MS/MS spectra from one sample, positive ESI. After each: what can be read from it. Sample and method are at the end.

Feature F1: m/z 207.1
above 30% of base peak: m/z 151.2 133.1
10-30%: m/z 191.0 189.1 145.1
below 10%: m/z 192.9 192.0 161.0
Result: The ion is C11H15N2O2+. This ion alone may not settle the call. Retention time: 899 s. CE 35.

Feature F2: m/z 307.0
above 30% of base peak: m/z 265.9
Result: Reads as inorganic or metal-containing ion. Confidence 0.65. Retention time: 899 s. CE 35.

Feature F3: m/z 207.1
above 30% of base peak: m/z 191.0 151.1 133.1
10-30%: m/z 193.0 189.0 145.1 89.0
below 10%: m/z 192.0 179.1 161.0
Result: Ion formula probably C11H15N2O2+. This ion alone may not settle the call. Retention time: 900 s. CE 35.

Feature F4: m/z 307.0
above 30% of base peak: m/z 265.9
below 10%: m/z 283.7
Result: Reads as inorganic or metal-containing ion. Confidence 0.65. Retention time: 901 s. CE 35.

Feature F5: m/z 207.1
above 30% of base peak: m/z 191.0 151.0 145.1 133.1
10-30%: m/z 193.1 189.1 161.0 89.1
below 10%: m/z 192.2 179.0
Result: Ion formula probably C11H15N2O2+. This ion alone may not settle the call. Retention time: 902 s. CE 35.

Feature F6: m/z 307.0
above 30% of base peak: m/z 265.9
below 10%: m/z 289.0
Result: Reads as inorganic or metal-containing ion. Confidence 0.65. Retention time: 902 s. CE 35.

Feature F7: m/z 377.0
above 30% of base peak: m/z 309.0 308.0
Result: Reads as inorganic or metal-containing ion. This scan alone may not settle the call. Confidence 0.78. Retention time: 904 s. CE 35.

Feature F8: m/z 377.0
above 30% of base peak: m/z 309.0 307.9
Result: Reads as inorganic or metal-containing ion. This scan alone may not settle the call. Confidence 0.78. Retention time: 918 s. CE 35.

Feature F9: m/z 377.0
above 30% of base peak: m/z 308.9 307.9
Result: Reads as inorganic or metal-containing ion. This scan alone may not settle the call. Confidence 0.78. Retention time: 921 s. CE 35.

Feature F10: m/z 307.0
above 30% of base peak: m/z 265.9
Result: Reads as inorganic or metal-containing ion. Confidence 0.65. Retention time: 922 s. CE 35.

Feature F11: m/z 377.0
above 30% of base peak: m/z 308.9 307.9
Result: Reads as inorganic or metal-containing ion. This scan alone may not settle the call. Confidence 0.78. Retention time: 923 s. CE 35.

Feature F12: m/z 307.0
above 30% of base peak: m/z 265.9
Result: Reads as inorganic or metal-containing ion. Confidence 0.65. Retention time: 926 s. CE 35.

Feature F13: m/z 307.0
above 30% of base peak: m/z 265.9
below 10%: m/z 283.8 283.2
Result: Reads as inorganic or metal-containing ion. Confidence 0.65. Retention time: 927 s. CE 35.

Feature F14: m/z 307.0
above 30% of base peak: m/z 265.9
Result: Reads as inorganic or metal-containing ion. Confidence 0.65. Retention time: 932 s. CE 35.

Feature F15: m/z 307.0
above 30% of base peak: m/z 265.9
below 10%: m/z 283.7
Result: Reads as inorganic or metal-containing ion. Confidence 0.65. Retention time: 935 s. CE 35.

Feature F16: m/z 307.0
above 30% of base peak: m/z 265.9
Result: Reads as inorganic or metal-containing ion. This scan alone may not settle the call. Confidence 0.78. Retention time: 949 s. CE 35.

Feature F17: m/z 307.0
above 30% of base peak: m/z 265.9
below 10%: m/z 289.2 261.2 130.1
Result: Reads as inorganic or metal-containing ion. This scan alone may not settle the call. Confidence 0.78. Retention time: 950 s. CE 35.

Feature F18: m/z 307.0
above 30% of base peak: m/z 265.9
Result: Reads as inorganic or metal-containing ion. Confidence 0.65. Retention time: 952 s. CE 35.

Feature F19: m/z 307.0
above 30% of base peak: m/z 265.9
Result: Reads as inorganic or metal-containing ion. Confidence 0.65. Retention time: 954 s. CE 35.

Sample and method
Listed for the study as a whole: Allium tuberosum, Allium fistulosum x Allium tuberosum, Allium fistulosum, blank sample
Acquired on: LTQ-FT (Thermo Fisher Scientific)
Run details: cultivar: Nissatonegi; organism: Allium fistulosum; tissue: leaf
Project: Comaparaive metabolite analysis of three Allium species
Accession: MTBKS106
